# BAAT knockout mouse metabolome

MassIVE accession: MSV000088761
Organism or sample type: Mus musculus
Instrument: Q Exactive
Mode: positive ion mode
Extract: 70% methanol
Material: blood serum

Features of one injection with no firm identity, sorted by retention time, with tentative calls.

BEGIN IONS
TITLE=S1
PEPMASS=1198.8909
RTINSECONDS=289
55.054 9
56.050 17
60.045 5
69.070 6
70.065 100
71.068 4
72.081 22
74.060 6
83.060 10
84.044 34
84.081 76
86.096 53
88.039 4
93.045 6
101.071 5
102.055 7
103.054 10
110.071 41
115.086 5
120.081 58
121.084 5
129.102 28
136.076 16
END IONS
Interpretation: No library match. No formula scored well. Small ions: 136.076 C8H10NO+, 129.102 C6H13N2O+, 120.081 C8H10N+, 110.071 C5H8N3+, 103.054 C8H7+, 102.055 C4H8NO2+, 101.071 C4H9N2O+, 93.045 C5H5N2+, 86.096 C5H12N+, 84.081 C5H10N+, 84.044 C4H6NO+, 83.060 C4H7N2+, 74.060 C3H8NO+, 72.081 C4H10N+, 70.065 C4H8N+, 69.070 C5H9+, 56.050 C3H6N+, 55.054 C4H7+. Commonly read as 136.076 (tyrosine immonium), 120.081 (phenylalanine immonium), 110.071 (histidine immonium), though other structures fit.

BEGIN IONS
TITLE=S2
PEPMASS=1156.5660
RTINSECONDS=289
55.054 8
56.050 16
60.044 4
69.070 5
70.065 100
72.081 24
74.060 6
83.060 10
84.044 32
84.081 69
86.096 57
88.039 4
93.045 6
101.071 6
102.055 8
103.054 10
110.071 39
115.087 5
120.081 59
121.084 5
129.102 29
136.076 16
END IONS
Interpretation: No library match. No formula scored well. Small ions: 136.076 C8H10NO+, 129.102 C6H13N2O+, 120.081 C8H10N+, 115.087 C5H11N2O+, 110.071 C5H8N3+, 103.054 C8H7+, 102.055 C4H8NO2+, 101.071 C4H9N2O+, 93.045 C5H5N2+, 86.096 C5H12N+, 84.081 C5H10N+, 84.044 C4H6NO+, 83.060 C4H7N2+, 74.060 C3H8NO+, 72.081 C4H10N+, 70.065 C4H8N+, 69.070 C5H9+, 56.050 C3H6N+, 55.054 C4H7+. Commonly read as 136.076 (tyrosine immonium), 120.081 (phenylalanine immonium), 110.071 (histidine immonium), though other structures fit.

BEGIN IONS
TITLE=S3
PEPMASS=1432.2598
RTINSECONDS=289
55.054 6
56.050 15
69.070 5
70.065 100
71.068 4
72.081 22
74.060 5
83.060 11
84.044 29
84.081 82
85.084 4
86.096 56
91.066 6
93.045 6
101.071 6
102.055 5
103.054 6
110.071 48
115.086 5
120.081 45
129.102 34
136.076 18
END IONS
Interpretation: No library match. No formula scored well. Small ions: 136.076 C8H10NO+, 129.102 C6H13N2O+, 120.081 C8H10N+, 110.071 C5H8N3+, 103.054 C8H7+, 102.055 C4H8NO2+, 101.071 C4H9N2O+, 93.045 C5H5N2+, 86.096 C5H12N+, 84.081 C5H10N+, 84.044 C4H6NO+, 83.060 C4H7N2+, 72.081 C4H10N+, 70.065 C4H8N+, 56.050 C3H6N+, 55.054 C4H7+. Commonly read as 136.076 (tyrosine immonium), 120.081 (phenylalanine immonium), 110.071 (histidine immonium), though other structures fit.

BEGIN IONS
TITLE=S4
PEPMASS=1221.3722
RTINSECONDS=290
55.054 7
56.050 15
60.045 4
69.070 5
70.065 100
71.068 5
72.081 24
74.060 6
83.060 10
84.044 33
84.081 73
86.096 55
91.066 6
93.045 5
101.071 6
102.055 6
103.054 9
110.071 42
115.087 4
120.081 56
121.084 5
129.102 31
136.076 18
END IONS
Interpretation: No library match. No formula scored well. Small ions: 136.076 C8H10NO+, 129.102 C6H13N2O+, 120.081 C8H10N+, 110.071 C5H8N3+, 103.054 C8H7+, 102.055 C4H8NO2+, 101.071 C4H9N2O+, 93.045 C5H5N2+, 86.096 C5H12N+, 84.081 C5H10N+, 84.044 C4H6NO+, 83.060 C4H7N2+, 74.060 C3H8NO+, 72.081 C4H10N+, 70.065 C4H8N+, 56.050 C3H6N+, 55.054 C4H7+. Commonly read as 136.076 (tyrosine immonium), 120.081 (phenylalanine immonium), 110.071 (histidine immonium), though other structures fit.

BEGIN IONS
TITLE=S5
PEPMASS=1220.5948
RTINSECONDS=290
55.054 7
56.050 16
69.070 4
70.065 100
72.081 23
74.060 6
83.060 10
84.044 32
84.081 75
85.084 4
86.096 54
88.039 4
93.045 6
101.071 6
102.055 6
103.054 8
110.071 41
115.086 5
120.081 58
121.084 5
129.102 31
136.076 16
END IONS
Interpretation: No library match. No formula scored well. Small ions: 136.076 C8H10NO+, 129.102 C6H13N2O+, 120.081 C8H10N+, 110.071 C5H8N3+, 103.054 C8H7+, 102.055 C4H8NO2+, 101.071 C4H9N2O+, 93.045 C5H5N2+, 86.096 C5H12N+, 84.081 C5H10N+, 84.044 C4H6NO+, 83.060 C4H7N2+, 74.060 C3H8NO+, 72.081 C4H10N+, 70.065 C4H8N+, 56.050 C3H6N+, 55.054 C4H7+. Commonly read as 136.076 (tyrosine immonium), 120.081 (phenylalanine immonium), 110.071 (histidine immonium), though other structures fit.

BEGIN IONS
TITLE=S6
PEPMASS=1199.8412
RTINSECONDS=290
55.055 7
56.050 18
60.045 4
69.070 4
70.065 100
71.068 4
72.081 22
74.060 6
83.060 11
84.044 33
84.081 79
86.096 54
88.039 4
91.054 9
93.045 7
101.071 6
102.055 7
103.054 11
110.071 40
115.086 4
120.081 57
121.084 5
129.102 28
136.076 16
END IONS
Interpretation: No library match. No formula scored well. Small ions: 136.076 C8H10NO+, 129.102 C6H13N2O+, 120.081 C8H10N+, 110.071 C5H8N3+, 103.054 C8H7+, 102.055 C4H8NO2+, 101.071 C4H9N2O+, 93.045 C5H5N2+, 91.054 C7H7+, 86.096 C5H12N+, 84.081 C5H10N+, 84.044 C4H6NO+, 83.060 C4H7N2+, 74.060 C3H8NO+, 72.081 C4H10N+, 70.065 C4H8N+, 56.050 C3H6N+, 55.055 C4H7+. Commonly read as 136.076 (tyrosine immonium), 120.081 (phenylalanine immonium), 110.071 (histidine immonium), though other structures fit.

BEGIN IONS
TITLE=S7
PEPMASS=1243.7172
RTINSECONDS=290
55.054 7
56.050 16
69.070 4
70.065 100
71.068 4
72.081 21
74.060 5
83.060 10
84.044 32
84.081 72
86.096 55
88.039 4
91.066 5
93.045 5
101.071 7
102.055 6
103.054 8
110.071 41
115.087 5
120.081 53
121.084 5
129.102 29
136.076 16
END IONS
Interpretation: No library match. No formula scored well. Small ions: 136.076 C8H10NO+, 129.102 C6H13N2O+, 120.081 C8H10N+, 110.071 C5H8N3+, 103.054 C8H7+, 102.055 C4H8NO2+, 101.071 C4H9N2O+, 93.045 C5H5N2+, 86.096 C5H12N+, 84.081 C5H10N+, 84.044 C4H6NO+, 83.060 C4H7N2+, 74.060 C3H8NO+, 72.081 C4H10N+, 70.065 C4H8N+, 56.050 C3H6N+, 55.054 C4H7+. Commonly read as 136.076 (tyrosine immonium), 120.081 (phenylalanine immonium), 110.071 (histidine immonium), though other structures fit.

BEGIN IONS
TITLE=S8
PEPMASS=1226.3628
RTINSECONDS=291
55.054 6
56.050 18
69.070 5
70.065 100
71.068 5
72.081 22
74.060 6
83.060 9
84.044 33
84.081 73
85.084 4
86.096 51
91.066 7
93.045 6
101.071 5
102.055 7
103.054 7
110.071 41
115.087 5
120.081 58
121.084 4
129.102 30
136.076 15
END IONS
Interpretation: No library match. No formula scored well. Small ions: 136.076 C8H10NO+, 129.102 C6H13N2O+, 120.081 C8H10N+, 110.071 C5H8N3+, 103.054 C8H7+, 102.055 C4H8NO2+, 93.045 C5H5N2+, 86.096 C5H12N+, 84.081 C5H10N+, 84.044 C4H6NO+, 83.060 C4H7N2+, 74.060 C3H8NO+, 72.081 C4H10N+, 70.065 C4H8N+, 56.050 C3H6N+, 55.054 C4H7+. Commonly read as 120.081 (phenylalanine immonium), 110.071 (histidine immonium), 86.096 (leucine or isoleucine immonium), though other structures fit.

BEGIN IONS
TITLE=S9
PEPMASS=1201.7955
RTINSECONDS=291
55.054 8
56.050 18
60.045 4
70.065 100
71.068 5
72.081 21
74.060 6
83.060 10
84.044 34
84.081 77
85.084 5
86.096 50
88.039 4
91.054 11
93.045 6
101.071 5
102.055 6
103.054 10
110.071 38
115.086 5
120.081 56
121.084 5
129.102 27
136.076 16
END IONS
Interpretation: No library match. No formula scored well. Small ions: 136.076 C8H10NO+, 129.102 C6H13N2O+, 120.081 C8H10N+, 115.086 C5H11N2O+, 110.071 C5H8N3+, 103.054 C8H7+, 102.055 C4H8NO2+, 93.045 C5H5N2+, 91.054 C7H7+, 86.096 C5H12N+, 84.081 C5H10N+, 84.044 C4H6NO+, 83.060 C4H7N2+, 74.060 C3H8NO+, 72.081 C4H10N+, 70.065 C4H8N+, 56.050 C3H6N+, 55.054 C4H7+. Commonly read as 136.076 (tyrosine immonium), 120.081 (phenylalanine immonium), 110.071 (histidine immonium), though other structures fit.

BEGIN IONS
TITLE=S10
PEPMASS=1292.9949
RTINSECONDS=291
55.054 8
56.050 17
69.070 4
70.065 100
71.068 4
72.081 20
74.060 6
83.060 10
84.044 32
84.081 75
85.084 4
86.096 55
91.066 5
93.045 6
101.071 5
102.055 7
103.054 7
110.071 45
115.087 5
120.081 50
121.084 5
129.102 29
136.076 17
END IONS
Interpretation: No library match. No formula scored well. Small ions: 136.076 C8H10NO+, 129.102 C6H13N2O+, 120.081 C8H10N+, 110.071 C5H8N3+, 103.054 C8H7+, 102.055 C4H8NO2+, 93.045 C5H5N2+, 86.096 C5H12N+, 84.081 C5H10N+, 84.044 C4H6NO+, 83.060 C4H7N2+, 74.060 C3H8NO+, 72.081 C4H10N+, 70.065 C4H8N+, 56.050 C3H6N+, 55.054 C4H7+. Commonly read as 136.076 (tyrosine immonium), 120.081 (phenylalanine immonium), 110.071 (histidine immonium), though other structures fit.

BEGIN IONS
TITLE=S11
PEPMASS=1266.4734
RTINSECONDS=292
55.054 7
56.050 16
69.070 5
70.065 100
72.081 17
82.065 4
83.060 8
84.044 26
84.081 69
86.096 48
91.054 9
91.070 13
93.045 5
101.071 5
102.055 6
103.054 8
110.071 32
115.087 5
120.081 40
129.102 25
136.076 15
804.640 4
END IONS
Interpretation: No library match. No formula scored well. Small ions: 136.076 C8H10NO+, 129.102 C6H13N2O+, 120.081 C8H10N+, 115.087 C5H11N2O+, 110.071 C5H8N3+, 103.054 C8H7+, 102.055 C4H8NO2+, 101.071 C4H9N2O+, 93.045 C5H5N2+, 91.054 C7H7+, 86.096 C5H12N+, 84.081 C5H10N+, 84.044 C4H6NO+, 83.060 C4H7N2+, 72.081 C4H10N+, 70.065 C4H8N+, 69.070 C5H9+, 56.050 C3H6N+, 55.054 C4H7+. Commonly read as 136.076 (tyrosine immonium), 120.081 (phenylalanine immonium), 110.071 (histidine immonium), though other structures fit.

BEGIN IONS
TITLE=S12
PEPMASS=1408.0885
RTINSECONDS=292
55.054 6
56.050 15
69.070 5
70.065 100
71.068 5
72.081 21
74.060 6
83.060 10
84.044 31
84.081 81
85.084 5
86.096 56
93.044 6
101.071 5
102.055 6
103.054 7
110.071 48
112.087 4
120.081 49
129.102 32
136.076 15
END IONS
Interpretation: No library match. No formula scored well. Small ions: 136.076 C8H10NO+, 129.102 C6H13N2O+, 120.081 C8H10N+, 110.071 C5H8N3+, 103.054 C8H7+, 102.055 C4H8NO2+, 93.044 C5H5N2+, 86.096 C5H12N+, 84.081 C5H10N+, 84.044 C4H6NO+, 83.060 C4H7N2+, 74.060 C3H8NO+, 72.081 C4H10N+, 70.065 C4H8N+, 56.050 C3H6N+, 55.054 C4H7+. Commonly read as 136.076 (tyrosine immonium), 120.081 (phenylalanine immonium), 110.071 (histidine immonium), though other structures fit.

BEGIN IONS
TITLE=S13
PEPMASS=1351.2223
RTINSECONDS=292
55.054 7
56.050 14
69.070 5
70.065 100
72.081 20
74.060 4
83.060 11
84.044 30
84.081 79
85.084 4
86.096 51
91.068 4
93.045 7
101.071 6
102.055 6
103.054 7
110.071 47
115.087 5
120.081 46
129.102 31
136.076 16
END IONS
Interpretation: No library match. No formula scored well. Small ions: 136.076 C8H10NO+, 129.102 C6H13N2O+, 120.081 C8H10N+, 110.071 C5H8N3+, 103.054 C8H7+, 102.055 C4H8NO2+, 101.071 C4H9N2O+, 93.045 C5H5N2+, 86.096 C5H12N+, 84.081 C5H10N+, 84.044 C4H6NO+, 83.060 C4H7N2+, 72.081 C4H10N+, 70.065 C4H8N+, 69.070 C5H9+, 56.050 C3H6N+, 55.054 C4H7+. Commonly read as 136.076 (tyrosine immonium), 120.081 (phenylalanine immonium), 110.071 (histidine immonium), though other structures fit.

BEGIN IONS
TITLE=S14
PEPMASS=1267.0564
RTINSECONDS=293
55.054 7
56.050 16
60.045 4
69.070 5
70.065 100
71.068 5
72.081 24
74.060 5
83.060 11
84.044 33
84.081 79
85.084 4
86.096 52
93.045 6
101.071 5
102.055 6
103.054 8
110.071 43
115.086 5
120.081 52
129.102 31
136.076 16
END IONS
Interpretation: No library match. No formula scored well. Small ions: 136.076 C8H10NO+, 129.102 C6H13N2O+, 120.081 C8H10N+, 110.071 C5H8N3+, 103.054 C8H7+, 102.055 C4H8NO2+, 101.071 C4H9N2O+, 93.045 C5H5N2+, 86.096 C5H12N+, 84.081 C5H10N+, 84.044 C4H6NO+, 83.060 C4H7N2+, 72.081 C4H10N+, 70.065 C4H8N+, 56.050 C3H6N+, 55.054 C4H7+. Commonly read as 136.076 (tyrosine immonium), 120.081 (phenylalanine immonium), 110.071 (histidine immonium), though other structures fit.

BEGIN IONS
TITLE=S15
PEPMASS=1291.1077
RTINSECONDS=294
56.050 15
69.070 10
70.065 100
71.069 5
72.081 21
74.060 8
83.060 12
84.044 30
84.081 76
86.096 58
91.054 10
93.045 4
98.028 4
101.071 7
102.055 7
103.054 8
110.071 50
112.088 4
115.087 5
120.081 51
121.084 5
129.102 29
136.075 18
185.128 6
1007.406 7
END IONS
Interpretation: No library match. No formula scored well. Small ions: 136.075 C8H10NO+, 129.102 C6H13N2O+, 120.081 C8H10N+, 115.087 C5H11N2O+, 110.071 C5H8N3+, 103.054 C8H7+, 102.055 C4H8NO2+, 101.071 C4H9N2O+, 91.054 C7H7+, 86.096 C5H12N+, 84.081 C5H10N+, 84.044 C4H6NO+, 83.060 C4H7N2+, 74.060 C3H8NO+, 72.081 C4H10N+, 70.065 C4H8N+, 69.070 C5H9+, 56.050 C3H6N+. Commonly read as 136.075 (tyrosine immonium), 120.081 (phenylalanine immonium), 110.071 (histidine immonium), though other structures fit.

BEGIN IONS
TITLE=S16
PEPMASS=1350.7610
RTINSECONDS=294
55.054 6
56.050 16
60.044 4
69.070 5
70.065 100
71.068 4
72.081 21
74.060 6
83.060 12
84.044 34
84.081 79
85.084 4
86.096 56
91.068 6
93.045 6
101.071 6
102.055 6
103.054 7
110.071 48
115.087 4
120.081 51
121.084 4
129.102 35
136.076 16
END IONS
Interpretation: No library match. No formula scored well. Small ions: 136.076 C8H10NO+, 129.102 C6H13N2O+, 120.081 C8H10N+, 110.071 C5H8N3+, 103.054 C8H7+, 102.055 C4H8NO2+, 101.071 C4H9N2O+, 93.045 C5H5N2+, 86.096 C5H12N+, 84.081 C5H10N+, 84.044 C4H6NO+, 83.060 C4H7N2+, 74.060 C3H8NO+, 72.081 C4H10N+, 70.065 C4H8N+, 69.070 C5H9+, 56.050 C3H6N+, 55.054 C4H7+. Commonly read as 136.076 (tyrosine immonium), 120.081 (phenylalanine immonium), 110.071 (histidine immonium), though other structures fit.

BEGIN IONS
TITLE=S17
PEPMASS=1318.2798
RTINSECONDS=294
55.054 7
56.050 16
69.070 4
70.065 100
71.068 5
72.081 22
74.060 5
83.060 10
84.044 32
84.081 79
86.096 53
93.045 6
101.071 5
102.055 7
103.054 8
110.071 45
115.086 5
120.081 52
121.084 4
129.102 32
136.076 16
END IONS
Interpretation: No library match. No formula scored well. Small ions: 136.076 C8H10NO+, 129.102 C6H13N2O+, 120.081 C8H10N+, 110.071 C5H8N3+, 103.054 C8H7+, 102.055 C4H8NO2+, 93.045 C5H5N2+, 86.096 C5H12N+, 84.081 C5H10N+, 84.044 C4H6NO+, 83.060 C4H7N2+, 72.081 C4H10N+, 70.065 C4H8N+, 56.050 C3H6N+, 55.054 C4H7+. Commonly read as 136.076 (tyrosine immonium), 120.081 (phenylalanine immonium), 110.071 (histidine immonium), though other structures fit.

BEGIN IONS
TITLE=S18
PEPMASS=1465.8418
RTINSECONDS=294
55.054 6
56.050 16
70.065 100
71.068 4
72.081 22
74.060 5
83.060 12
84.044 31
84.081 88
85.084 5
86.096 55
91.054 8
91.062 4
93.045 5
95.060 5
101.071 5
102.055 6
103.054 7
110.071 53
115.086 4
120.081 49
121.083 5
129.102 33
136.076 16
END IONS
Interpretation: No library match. No formula scored well. Small ions: 136.076 C8H10NO+, 129.102 C6H13N2O+, 120.081 C8H10N+, 110.071 C5H8N3+, 103.054 C8H7+, 102.055 C4H8NO2+, 101.071 C4H9N2O+, 93.045 C5H5N2+, 91.054 C7H7+, 86.096 C5H12N+, 84.081 C5H10N+, 84.044 C4H6NO+, 83.060 C4H7N2+, 74.060 C3H8NO+, 72.081 C4H10N+, 70.065 C4H8N+, 56.050 C3H6N+, 55.054 C4H7+. Commonly read as 136.076 (tyrosine immonium), 120.081 (phenylalanine immonium), 110.071 (histidine immonium), though other structures fit.

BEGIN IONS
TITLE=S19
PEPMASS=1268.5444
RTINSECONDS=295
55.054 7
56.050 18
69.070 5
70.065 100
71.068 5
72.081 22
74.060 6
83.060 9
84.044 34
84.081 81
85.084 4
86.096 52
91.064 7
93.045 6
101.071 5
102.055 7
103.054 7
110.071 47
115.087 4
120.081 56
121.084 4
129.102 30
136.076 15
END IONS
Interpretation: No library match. No formula scored well. Small ions: 136.076 C8H10NO+, 129.102 C6H13N2O+, 120.081 C8H10N+, 110.071 C5H8N3+, 103.054 C8H7+, 102.055 C4H8NO2+, 93.045 C5H5N2+, 86.096 C5H12N+, 84.081 C5H10N+, 84.044 C4H6NO+, 83.060 C4H7N2+, 74.060 C3H8NO+, 72.081 C4H10N+, 70.065 C4H8N+, 69.070 C5H9+, 56.050 C3H6N+, 55.054 C4H7+. Commonly read as 136.076 (tyrosine immonium), 120.081 (phenylalanine immonium), 110.071 (histidine immonium), though other structures fit.
